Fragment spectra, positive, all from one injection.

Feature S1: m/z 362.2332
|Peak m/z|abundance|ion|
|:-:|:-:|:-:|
|362.2348|1000|precursor|
|294.1705|362|C16H24NO4+ (loss of C5H8)|
|238.1443|106|C13H20NO3+|
|327.1082|66||
|202.1230|51|C13H16NO+|
|299.1127|48||
|281.1030|48||
|138.0915|48|C8H12NO+|
|207.1151|45||
|82.0655|44|C5H8N+|
|309.1338|42||
|344.2236|42||
|186.1128|39|C9H16NO3+|
|309.0981|36||
|267.0871|35||
|168.1020|33|C9H14NO2+|
|93.0699|33|C7H9+|
|81.0702|31|C6H9+|
|109.0650|31|C7H9O+|
|327.1445|28||
|107.0860|27|C8H11+|
|263.0928|27||
|236.1296|26||
|221.0808|24|C12H13O4+|
|124.0757|23|C7H10NO+|
|95.0492|23|C6H7O+|
|91.0545|23|C7H7+|
|133.1012|22|C10H13+|
|313.0923|22||
|119.0858|21|C9H11+|
|193.0865|20|C11H13O3+|
|220.1342|20|C13H18NO2+|
|344.1531|20||
|235.0970|20|C13H15O4+|
|135.0809|19|C9H11O+|
|154.0865|19|C8H12NO2+|
ID: C21H32NO4+; most likely C21H31NO4 as [M+H]+. No structure assigned. Confidence 0.80. Elutes at 4.1 min.

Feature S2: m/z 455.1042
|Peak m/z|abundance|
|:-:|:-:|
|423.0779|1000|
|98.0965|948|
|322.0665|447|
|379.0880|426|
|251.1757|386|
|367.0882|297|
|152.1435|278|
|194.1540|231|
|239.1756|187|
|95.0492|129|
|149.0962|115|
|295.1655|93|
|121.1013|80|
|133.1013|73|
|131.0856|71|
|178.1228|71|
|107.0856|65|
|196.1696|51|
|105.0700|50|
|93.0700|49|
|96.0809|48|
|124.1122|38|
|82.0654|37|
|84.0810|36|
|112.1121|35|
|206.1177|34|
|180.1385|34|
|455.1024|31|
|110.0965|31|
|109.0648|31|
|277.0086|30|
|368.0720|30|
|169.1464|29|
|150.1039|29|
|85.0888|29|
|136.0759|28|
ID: Tentative formulas, best first: C20H24ClN2O6S+ (score 0.25, explains 100%). Mass differences fit CH4O to 423.0779. Low-mass fragments fit 152.1435 C10H18N+, 149.0962 C10H13O+, 133.1013 C10H13+, 131.0856 C10H11+, 121.1013 C9H13+, 107.0856 C8H11+, 105.0700 C8H9+, 98.0965 C6H12N+, 95.0492 C6H7O+. Elutes at 4.2 min.

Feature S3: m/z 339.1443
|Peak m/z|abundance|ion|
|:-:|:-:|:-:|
|339.1447|1000|precursor|
|321.1366|580||
|275.1285|532|C16H19O4+ (loss of CH2O2 + H2O)|
|303.1237|388|C17H19O5+ (loss of 2 H2O)|
|257.1178|384|C16H17O3+ (loss of CH6O4)|
|229.1229|344|C15H17O2+|
|307.1279|292||
|321.0979|280||
|215.1069|275|C14H15O2+|
|187.1123|256|C13H15O+|
|159.0809|245|C11H11O+|
|171.1173|232|C13H15+|
|293.1358|231||
|173.0963|226|C12H13O+|
|145.1014|225|C11H13+|
|322.1310|223||
|203.1064|217|C13H15O2+|
|161.0963|214|C11H13O+|
|157.1016|210|C12H13+|
|261.1145|205||
|233.1152|201||
|293.1025|197|C15H17O6+ (loss of C2H6O)|
|159.1171|192|C12H15+|
|201.0912|185|C13H13O2+|
|189.0914|184|C12H13O2+|
|247.0945|182||
|247.1318|178||
|177.0913|174|C11H13O2+|
|187.0754|168|C12H11O2+|
|109.0649|168|C7H9O+|
|275.0930|167||
|229.0869|161|C14H13O3+|
|211.1126|158|C15H15O+|
|219.1007|157||
|119.0859|155|C9H11+|
|95.0493|152|C6H7O+|
ID: C17H23O7+; most likely C17H22O7 as [M+H]+. No structure assigned. Confidence 0.94. Elutes at 4.3 min.

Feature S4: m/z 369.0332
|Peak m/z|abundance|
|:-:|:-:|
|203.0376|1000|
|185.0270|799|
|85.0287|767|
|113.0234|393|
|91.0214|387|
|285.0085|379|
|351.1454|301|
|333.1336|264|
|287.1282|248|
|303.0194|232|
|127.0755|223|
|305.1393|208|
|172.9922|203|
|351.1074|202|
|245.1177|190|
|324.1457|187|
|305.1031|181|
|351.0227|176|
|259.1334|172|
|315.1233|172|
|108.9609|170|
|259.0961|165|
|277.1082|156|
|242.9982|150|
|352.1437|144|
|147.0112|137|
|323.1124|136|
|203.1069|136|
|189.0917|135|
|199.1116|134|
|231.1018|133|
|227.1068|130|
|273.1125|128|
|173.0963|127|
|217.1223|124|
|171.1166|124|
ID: Mass differences fit H2O to 351.0227. Low-mass fragments fit 127.0755 C7H11O2+, 113.0234 C5H5O3+, 85.0287 C4H5O2+. Elutes at 4.3 min.

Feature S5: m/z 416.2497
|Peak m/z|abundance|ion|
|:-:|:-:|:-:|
|117.0548|1000|C5H9O3+|
|89.0599|338|C4H9O2+|
|133.0861|241|C6H13O3+|
|161.0811|105|C7H13O4+|
|399.2223|81|C17H35O10+ (loss of NH3)|
|177.1124|66|C8H17O4+|
|87.0443|30||
|381.1183|28||
|363.1450|25||
|103.0391|24||
|381.1559|24||
|416.2464|23|precursor|
ID: [M+NH4]+ of C17H34O10; a weak lead is COC(=O)COCCOCCOCCOCCOCCOCCOCCO or something close to it. Class: Carboxylic acids and derivatives. Confidence 0.52. Elutes at 4.4 min.
Candidates for C17H34O10 [M+NH4]+, with the chance of each: 0.38 COC(=O)COCCOCCOCCOCCOCCOCCOCCO | 0.62 none of these

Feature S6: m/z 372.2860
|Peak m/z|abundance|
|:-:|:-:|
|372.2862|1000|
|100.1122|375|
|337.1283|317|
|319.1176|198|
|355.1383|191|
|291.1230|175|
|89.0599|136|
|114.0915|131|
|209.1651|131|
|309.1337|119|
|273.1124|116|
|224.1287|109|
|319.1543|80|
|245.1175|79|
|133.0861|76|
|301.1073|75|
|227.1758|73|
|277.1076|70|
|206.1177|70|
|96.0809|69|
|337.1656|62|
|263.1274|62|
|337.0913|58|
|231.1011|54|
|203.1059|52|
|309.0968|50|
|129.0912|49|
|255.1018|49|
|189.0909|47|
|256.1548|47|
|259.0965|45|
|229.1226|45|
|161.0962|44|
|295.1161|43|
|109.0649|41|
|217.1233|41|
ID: Best ion formula, uncertain: C19H38N3O4+. Elutes at 4.2 min.

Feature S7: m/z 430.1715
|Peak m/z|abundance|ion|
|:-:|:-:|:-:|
|395.1318|1000||
|349.1285|798|C18H21O7+ (loss of CH7NO3)|
|377.1230|754|C19H21O8+ (loss of 2 H2O + NH3)|
|331.1175|666|C18H19O6+ (loss of CH9NO4)|
|377.1613|565||
|367.1395|514|C18H23O8+ (loss of CH5NO2)|
|413.1423|502||
|303.1231|464|C17H19O5+|
|331.1545|423||
|317.1022|382|C17H17O6+|
|289.1075|372|C16H17O5+|
|359.1116|348||
|313.1070|345|C18H17O5+|
|359.1489|338||
|285.1121|331|C17H17O4+|
|335.1130|316|C17H19O7+ (loss of C2H9NO3)|
|243.1021|306||
|257.1165|305||
|321.1337|277|C17H21O6+|
|287.1279|277|C17H19O4+|
|395.1725|247||
|271.0992|237||
|261.1123|229|C15H17O4+|
|275.1277|228|C16H19O4+|
|215.1072|222|C14H15O2+|
|229.0861|222|C14H13O3+|
|313.1436|212||
|89.0600|209|C4H9O2+|
|271.1333|207|C17H19O3+|
|353.1240|201|C17H21O8+ (loss of C2H7NO2)|
|201.0912|200|C13H13O2+|
|381.1198|199||
|173.0967|191|C12H13O+|
|259.1340|186|C16H19O3+|
|317.1395|184|C18H21O5+|
|245.1179|182|C15H17O3+|
ID: C19H28NO10+; most likely C19H24O10 as [M+NH4]+. No structure assigned. Confidence 0.97. Elutes at 4.2 min.

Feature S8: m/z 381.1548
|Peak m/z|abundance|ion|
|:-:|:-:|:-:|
|381.1571|1000|precursor|
|277.2278|875||
|363.1486|648||
|345.1350|587||
|317.1395|554|C18H21O5+ (loss of CH2O2 + H2O)|
|299.1288|453|C18H19O4+ (loss of CH6O4)|
|271.1332|406|C17H19O3+|
|349.1386|378||
|337.2496|352||
|138.0917|323||
|257.1179|307|C16H17O3+|
|215.1070|298|C14H15O2+|
|363.1072|288||
|317.1042|287||
|229.1224|276|C15H17O2+|
|335.1490|269|C18H23O6+ (loss of CH2O2)|
|231.1021|267|C14H15O3+|
|275.1287|249|C16H19O4+|
|211.1121|245|C15H15O+|
|335.1141|239||
|243.1022|237|C15H15O3+|
|157.1017|225|C12H13+|
|253.1229|221|C17H17O2+|
|229.0870|221|C14H13O3+|
|289.1443|218|C17H21O4+ (loss of C2H4O4)|
|173.0959|210|C12H13O+|
|327.1223|207|C19H19O5+ (loss of 3 H2O)|
|201.0913|204|C13H13O2+|
|199.1120|203|C14H15O+|
|271.0979|201||
|303.1250|198||
|109.0649|189|C7H9O+|
|289.1091|188||
|177.0912|187|C11H13O2+|
|227.1067|187|C15H15O2+|
|159.0812|187|C11H11O+|
ID: C19H25O8+; most likely C19H24O8 as [M+H]+. No structure assigned. Confidence 0.92. Elutes at 4.3 min.

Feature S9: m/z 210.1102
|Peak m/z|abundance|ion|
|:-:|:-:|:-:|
|210.1107|1000|precursor|
|124.0759|107|C7H10NO+ (loss of C2H7NaO2)|
|192.1019|48||
|112.0759|38|C6H10NO+ (loss of C3H7NaO2)|
|164.1070|30||
|150.0913|28|C9H12NO+ (loss of H5NaO2)|
|99.0807|25|C6H11O+|
|192.1377|25||
|178.0862|23||
|182.1177|21||
|136.0759|20|C8H10NO+ (loss of CH7NaO2)|
|148.0757|16||
|109.0649|15|C7H9O+|
|168.1009|14||
|81.0700|14|C6H9+|
|192.0647|14||
|138.0915|12|C8H12NO+ (loss of CH5NaO2)|
|178.0501|12||
|174.0916|12||
|164.0710|12||
|123.0807|11||
|164.0344|11||
|96.0807|11|C6H10N+|
|135.1173|11||
|150.0549|10||
|98.0603|9|C5H8NO+|
|168.0654|9||
|121.1013|9|C9H13+ (loss of H4NNaO3)|
|107.0855|9|C8H11+|
|119.0857|9|C9H11+ (loss of H6NNaO3)|
|122.0603|9|C7H8NO+ (loss of C2H9NaO2)|
|147.0806|8||
|93.0701|8|C7H9+|
|175.1480|8||
|193.0866|8||
|105.0702|7|C8H9+|
ID: Best ion formula, uncertain: C9H17NNaO3+. Confidence 0.52. Elutes at 4.1 min.

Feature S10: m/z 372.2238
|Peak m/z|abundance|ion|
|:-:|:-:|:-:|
|117.0548|1000|C5H9O3+|
|89.0599|301|C4H9O2+|
|133.0861|214|C6H13O3+|
|355.1998|116||
|161.0811|100|C7H13O4+|
|372.2216|65|precursor|
|177.1124|56|C8H17O4+|
|337.1313|44||
|103.0391|28||
|87.0443|28||
|291.1248|26||
|319.1202|24||
|103.0755|22||
|355.1433|21||
ID: [M+NH4]+ of C15H30O9, probably COC(=O)COCCOCCOCCOCCOCCOCCO. Class: Carboxylic acids and derivatives. Confidence 0.73. Elutes at 4.1 min.
Candidates for C15H30O9 [M+NH4]+, with the chance of each: 0.73 COC(=O)COCCOCCOCCOCCOCCOCCO | 0.05 O=C(O)CCOCCOCCOCCOCCOCCOCCO | 0.22 none of these

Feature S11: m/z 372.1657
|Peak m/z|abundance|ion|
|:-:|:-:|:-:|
|355.2370|1000||
|337.1275|791||
|228.1752|547||
|291.1224|484|C16H19O5+ (loss of CH7NO3)|
|319.1171|481|C17H19O6+ (loss of 2 H2O + NH3)|
|355.1387|460|C17H23O8+ (loss of NH3)|
|172.1122|320|C12H14N+|
|89.0599|316|C4H9O2+|
|309.1328|309|C16H21O6+ (loss of CH5NO2)|
|245.2020|266||
|273.1119|265|C16H17O4+ (loss of CH9NO4)|
|337.1649|223||
|319.1539|221||
|245.1178|210|C15H17O3+|
|263.1273|177|C15H19O4+|
|143.1067|173|C8H15O2+|
|301.1065|171|C17H17O5+ (loss of H9NO3)|
|133.0861|167|C6H13O3+|
|99.0806|162|C6H11O+|
|203.1066|157|C13H15O2+|
|277.1066|156|C15H17O5+ (loss of C2H9NO3)|
|231.1007|150||
|177.1128|146|C8H17O4+|
|259.0962|130|C15H15O4+|
|249.1126|125|C14H17O4+|
|301.1427|119||
|291.1581|113||
|81.0701|109|C6H9+|
|195.1217|107||
|337.0915|107||
|309.0963|106|C15H17O7+ (loss of C2H9NO)|
|161.0957|100|C11H13O+|
|199.1121|99|C14H15O+|
|145.1017|96|C11H13+|
|323.1101|95||
|217.1224|95|C14H17O2+|
ID: The ion is C17H26NO8+. Confidence 1.00. Elutes at 4.4 min.

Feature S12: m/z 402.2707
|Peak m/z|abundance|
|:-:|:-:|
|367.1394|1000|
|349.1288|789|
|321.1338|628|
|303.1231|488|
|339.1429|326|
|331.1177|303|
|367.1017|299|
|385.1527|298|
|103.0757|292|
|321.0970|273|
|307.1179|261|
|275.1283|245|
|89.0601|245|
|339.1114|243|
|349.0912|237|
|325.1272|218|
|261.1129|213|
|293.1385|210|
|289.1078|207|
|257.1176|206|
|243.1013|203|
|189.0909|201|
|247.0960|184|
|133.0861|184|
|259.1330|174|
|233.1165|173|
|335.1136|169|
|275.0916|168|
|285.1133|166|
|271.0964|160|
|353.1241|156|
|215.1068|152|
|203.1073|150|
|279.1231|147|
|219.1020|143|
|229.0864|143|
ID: C17H40NO9+; most likely C17H36O9 as [M+NH4]+. No structure assigned. Much of the strong signal is not assigned to this ion. Elutes at 4.3 min.

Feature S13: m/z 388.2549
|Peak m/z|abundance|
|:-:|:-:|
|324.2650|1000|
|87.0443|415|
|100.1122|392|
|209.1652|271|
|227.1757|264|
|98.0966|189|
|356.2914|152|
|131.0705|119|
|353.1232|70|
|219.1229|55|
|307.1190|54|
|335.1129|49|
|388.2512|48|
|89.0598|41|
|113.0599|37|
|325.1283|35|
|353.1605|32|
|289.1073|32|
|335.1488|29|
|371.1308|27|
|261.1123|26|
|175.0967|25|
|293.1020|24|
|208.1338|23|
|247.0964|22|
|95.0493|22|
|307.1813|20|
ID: Best ion formula, uncertain: C16H38NO9+. A better scan would help confirm this. Much of the strong signal is not assigned to this ion. Elutes at 4.3 min.

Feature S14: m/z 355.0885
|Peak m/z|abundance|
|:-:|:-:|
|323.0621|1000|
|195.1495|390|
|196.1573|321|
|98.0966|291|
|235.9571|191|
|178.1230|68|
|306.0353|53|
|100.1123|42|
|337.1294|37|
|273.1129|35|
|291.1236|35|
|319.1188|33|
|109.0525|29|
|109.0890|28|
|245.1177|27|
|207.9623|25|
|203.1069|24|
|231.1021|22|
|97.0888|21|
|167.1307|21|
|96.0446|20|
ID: Mass differences fit CH4O to 323.0621. Low-mass fragments fit 98.0966 C6H12N+. Elutes at 4.3 min.

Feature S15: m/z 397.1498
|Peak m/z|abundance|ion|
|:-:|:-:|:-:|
|397.1498|1000|precursor|
|379.1409|734||
|333.1345|690|C18H21O6+ (loss of CH2O2 + H2O)|
|361.1295|621|C19H21O7+ (loss of 2 H2O)|
|315.1230|611|C18H19O5+ (loss of CH6O4)|
|287.1284|496|C17H19O4+|
|351.1457|357||
|269.1179|352|C17H17O3+|
|273.1132|340|C16H17O4+|
|241.1231|327|C16H17O2+|
|343.1181|312|C19H19O6+ (loss of 3 H2O)|
|305.1395|311|C17H21O5+ (loss of C2H4O4)|
|319.1191|308||
|201.0914|305|C13H13O2+|
|301.1076|302|C17H17O5+ (loss of C2H8O4)|
|297.1124|295|C18H17O4+|
|227.1076|290|C15H15O2+|
|215.1077|267|C14H15O2+|
|109.0651|265|C7H9O+|
|380.1342|263||
|291.1239|258|C16H19O5+|
|243.1384|252|C16H19O2+|
|213.0907|243|C14H13O2+|
|203.1063|241|C13H15O2+|
|185.0963|237|C13H13O+|
|255.1019|231|C16H15O3+|
|287.0920|228|C16H15O5+|
|229.1217|228|C15H17O2+|
|173.0965|223|C12H13O+|
|199.1128|223|C14H15O+|
|271.1334|221|C17H19O3+|
|171.1171|220|C13H15+|
|211.1126|219|C15H15O+|
|361.1678|214||
|147.0805|210|C10H11O+|
|231.1020|209|C14H15O3+|
ID: C19H25O9+; most likely C19H24O9 as [M+H]+. No structure assigned. Confidence 0.96. Elutes at 4.3 min.

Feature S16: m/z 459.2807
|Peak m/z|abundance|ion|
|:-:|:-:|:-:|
|89.0599|1000|C4H9O2+|
|133.0861|571|C6H13O3+|
|177.1125|116|C8H17O4+|
|137.0597|78|C8H9O2+|
|99.0443|70|C5H7O2+|
|87.0441|68|C4H7O2+|
|109.0651|67|C7H9O+|
|123.0806|56||
|406.1620|55||
|155.0705|55|C8H11O3+|
|153.0546|55|C8H9O3+|
|193.0849|54||
|95.0494|53|C6H7O+|
|147.0805|53|C10H11O+|
|121.0648|52|C8H9O+|
|406.1166|51||
|149.0597|50|C9H9O2+|
|424.1263|49||
|163.0755|48|C10H11O2+|
|111.0440|46|C6H7O2+|
|133.0649|46|C9H9O+|
|219.0659|45|C12H11O4+|
|167.0705|45|C9H11O3+|
|378.1646|44||
|83.0493|44|C5H7O+|
|159.0803|42|C11H11O+|
|161.0959|41|C11H13O+|
|211.1522|40||
|221.0813|39||
|201.0927|39||
|177.0909|39||
|181.0870|39||
|187.0753|38||
|217.0867|38||
|243.1010|38||
|125.0597|37||
ID: Best ion formula, uncertain: C20H43O11+. Possibly formed in the source. Confidence 0.86. Elutes at 4.1 min.

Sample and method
Source given for the study: environmental samples
Instrument: Q Exactive
Material: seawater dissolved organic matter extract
Setting: dark incubation experiment
Extract: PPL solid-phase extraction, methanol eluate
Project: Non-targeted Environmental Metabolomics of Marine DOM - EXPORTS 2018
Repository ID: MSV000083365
